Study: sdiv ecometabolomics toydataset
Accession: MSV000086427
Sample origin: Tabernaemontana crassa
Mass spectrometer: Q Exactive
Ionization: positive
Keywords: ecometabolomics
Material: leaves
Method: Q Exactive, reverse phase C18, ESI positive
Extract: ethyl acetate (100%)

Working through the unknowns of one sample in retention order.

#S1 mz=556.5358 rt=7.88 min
55.056 60 C4H7+
57.071 122 C4H9+
60.046 502 C2H6NO+
71.087 75 C5H11+
81.071 79 C6H9+
85.103 55
89.061 999
109.103 86 C8H13+
133.087 475
140.023 69
177.113 126
250.761 69
256.264 81 C16H34NO+
264.271 265 C18H34N+
282.282 262 C18H36NO+
300.294 130
371.231 856
538.524 832 C34H68NO3+ (H2O lost)
539.426 81
556.537 852 precursor
A weak lead: Cer 34:0;O3, C34H69NO4, [M+H]+. (p = 0.53)

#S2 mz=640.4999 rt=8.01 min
81.071 50 C6H9+
97.103 46 C7H13+
163.113 161 C11H15O+
297.709 36
311.166 56 C20H23O3+
313.185 126
339.163 83
382.690 106
418.939 38
539.375 48 C34H51O5+
605.461 579 C40H61O4+ (H2O + NH3 lost)
623.472 999 C40H63O5+ (NH3 lost)
623.779 38
Tentative composition C40H66NO5+. (p = 0.60)

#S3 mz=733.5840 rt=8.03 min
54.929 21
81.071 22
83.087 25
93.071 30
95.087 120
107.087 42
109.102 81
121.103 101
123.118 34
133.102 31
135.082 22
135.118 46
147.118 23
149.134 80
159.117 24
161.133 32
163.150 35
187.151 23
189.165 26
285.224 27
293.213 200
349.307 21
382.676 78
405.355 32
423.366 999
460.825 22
By mass alone: 149.134 C11H17+, 109.102 C8H13+, 95.087 C7H11+.

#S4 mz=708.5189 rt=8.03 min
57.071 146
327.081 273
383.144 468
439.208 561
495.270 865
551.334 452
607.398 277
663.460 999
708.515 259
Formula candidates: C37H75NO9P+ 0.44. Precursor loses C2H7N to 663.460. By mass alone: 57.071 C4H9+.

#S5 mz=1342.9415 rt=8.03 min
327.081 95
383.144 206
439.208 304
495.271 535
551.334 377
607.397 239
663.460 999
The ion is C84H130NO8P2+. This ion alone may not settle the call. Much of the strong signal is not assigned to this ion.

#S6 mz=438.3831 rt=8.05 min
58.985 27
59.028 23
59.047 24
63.073 24
71.087 46 C5H11+
89.061 922
92.011 30
109.134 32
133.088 539
144.081 34
177.114 52
239.151 999 C10H23O6+
379.140 34
421.356 131 C23H49O6+ (NH3 lost)
Tentative composition C23H52NO6+. A better scan would help confirm this. (p = 0.60).
Structure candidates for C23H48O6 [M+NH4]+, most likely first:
2-[2-[2-[2-(2-tridecoxyethoxy)ethoxy]ethoxy]ethoxy]ethanol, CCCCCCCCCCCCCOCCOCCOCCOCCOCCO (0.12)
CCCCCCCCCCCC(C)OCCOCCOCCOCCOCCO (in silico) (0.03)
not listed (0.85)

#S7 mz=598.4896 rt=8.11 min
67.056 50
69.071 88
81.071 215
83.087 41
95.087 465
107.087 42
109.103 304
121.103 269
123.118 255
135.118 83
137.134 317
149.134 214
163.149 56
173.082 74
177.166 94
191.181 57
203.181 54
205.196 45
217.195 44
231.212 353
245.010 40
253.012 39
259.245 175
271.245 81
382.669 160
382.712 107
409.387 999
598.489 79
By mass alone: 163.149 C12H19+, 149.134 C11H17+, 137.134 C10H17+, 135.118 C10H15+, 123.118 C9H15+, 109.103 C8H13+, 95.087 C7H11+, 81.071 C6H9+, 69.071 C5H9+.

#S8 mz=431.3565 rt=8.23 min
57.071 166 C4H9+
69.071 65 C5H9+
71.087 144 C5H11+
81.071 30
83.087 57 C6H11+
85.102 71 C6H13+
95.087 60 C7H11+
97.103 23
109.103 24
137.061 75 C8H9O2+
151.077 291 C9H11O2+
165.056 113 C9H9O3+
165.093 106 C10H13O2+
167.072 818 C9H11O3+
177.093 27
179.071 32
179.109 60 C11H15O2+
181.088 31
189.093 86 C12H13O2+
191.108 23
193.088 58 C11H13O3+
203.108 52 C13H15O2+
207.103 112 C12H15O3+
217.125 29
221.120 52 C13H17O3+
235.136 22
413.345 52 C28H45O2+ (H2O lost)
431.356 999 precursor
C28H47O3+; most likely C28H46O3 as [M+H]+. No structure assigned. Likely class: Prenol lipids. (p = 0.76).
Structure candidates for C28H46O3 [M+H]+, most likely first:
CC(=CCC1=C(O)C(C)=C(C)C(=O)C1=O)CCCC(C)CCCC(C)CCCC(C)C (0.25)
CC1=C(C)C2=C(CCC(C)(CCCC(C)CCCC(C)CCCC(C)C)O2)C(=O)C1=O (0.19)
2-hexadecyl-2,7,8-trimethyl-3,4-dihydrochromene-5,6-dione, CCCCCCCCCCCCCCCCC1(C)CCC2=C(O1)C(C)=C(C)C(=O)C2=O (0.03)
not listed (0.53)

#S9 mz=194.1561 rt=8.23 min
60.046 218 C2H6NO+
93.071 224 C7H9+
107.087 123 C8H11+ (C4H9NO lost)
135.118 885 C10H15+ (C2H5NO lost)
136.113 36 C9H14N+ (C3H6O lost)
152.145 34
176.146 32
194.156 999 precursor
C12H20NO+; most likely C12H19NO as [M+H]+. No structure assigned. (p = 0.86).
Structure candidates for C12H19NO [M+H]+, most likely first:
N-(1-adamantyl)acetamide, CC(=O)NC12CC3CC(CC(C3)C1)C2 (0.06)
N-(4,7,7-trimethyl-3-bicyclo[4.1.0]hept-4-enyl)acetamide, CC(=O)NC1CC2C(C=C1C)C2(C)C (0.04)
not listed (0.90)

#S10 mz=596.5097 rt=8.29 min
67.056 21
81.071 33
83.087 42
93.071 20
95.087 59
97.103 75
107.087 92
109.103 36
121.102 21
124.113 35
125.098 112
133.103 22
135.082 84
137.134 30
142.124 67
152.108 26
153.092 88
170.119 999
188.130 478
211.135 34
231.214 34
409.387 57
By mass alone: 135.082 C9H11O+, 125.098 C8H13O+, 107.087 C8H11+, 97.103 C7H13+, 95.087 C7H11+.

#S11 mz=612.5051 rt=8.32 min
69.071 71 C5H9+
81.071 203 C6H9+
83.087 52 C6H11+
95.087 368 C7H11+
107.087 73 C8H11+
109.103 201 C8H13+
121.103 139
123.082 166 C8H11O+
123.118 114 C9H15+
133.103 69 C10H13+
135.118 92 C10H15+
137.134 245 C10H17+
141.092 79 C8H13O2+
149.134 133 C11H17+
151.077 56 C9H11O2+
163.149 70 C12H19+
169.088 102 C9H13O3+
177.165 139 C13H21+
187.098 734 C9H15O4+
191.180 67 C14H23+
203.182 58 C15H23+
205.198 78 C15H25+
217.197 52 C16H25+
231.213 279 C17H27+
259.244 137 C19H31+
271.244 102 C20H31+
409.387 999 C30H49+
612.503 53 precursor
C39H66NO4+; most likely C39H62O4 as [M+NH4]+. No structure assigned. (p = 0.85)

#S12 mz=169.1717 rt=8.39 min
55.056 10 C4H7+
70.067 20 C4H8N+ (C6H13N lost)
72.082 47 C4H10N+ (C6H11N lost)
81.071 15 C6H9+ (C4H12N2 lost)
84.082 20 C5H10N+ (C5H11N lost)
86.098 7
96.082 18 C6H10N+ (C4H11N lost)
98.098 150 C6H12N+ (C4H9N lost)
100.114 27 C6H14N+ (C4H7N lost)
124.114 248 C8H14N+ (C2H7N lost)
126.129 101 C8H16N+ (C2H5N lost)
127.124 8
139.124 17 C8H15N2+ (C2H6 lost)
141.141 15 C8H17N2+ (C2H4 lost)
167.157 14
169.172 999 precursor
C10H21N2+; most likely C10H20N2 as [M+H]+. No structure assigned. (p = 0.89)

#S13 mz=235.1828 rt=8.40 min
59.062 24
60.046 23
93.071 146 C7H9+
101.072 58 C4H9N2O+
107.087 29
108.082 90 C7H10N+
110.098 95 C7H12N+
124.088 23
124.113 25
135.118 54 C10H15+
159.118 76 C12H15+ (C2H8N2O lost)
176.145 999 C12H18N+ (C2H5NO lost)
235.183 949 precursor
Tentative composition C14H23N2O+. (p = 0.83)

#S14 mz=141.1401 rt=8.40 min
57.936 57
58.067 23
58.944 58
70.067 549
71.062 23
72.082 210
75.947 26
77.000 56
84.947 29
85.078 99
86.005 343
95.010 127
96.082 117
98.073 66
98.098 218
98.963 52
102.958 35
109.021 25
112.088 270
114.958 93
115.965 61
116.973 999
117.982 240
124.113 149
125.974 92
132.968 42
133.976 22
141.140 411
C8H17N2+; most likely C8H16N2 as [M+H]+. No structure assigned.

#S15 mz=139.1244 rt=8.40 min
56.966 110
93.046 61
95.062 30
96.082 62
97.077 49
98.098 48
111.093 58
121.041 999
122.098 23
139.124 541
Tentative composition C8H15N2+. Much of the strong signal is not assigned to this ion.
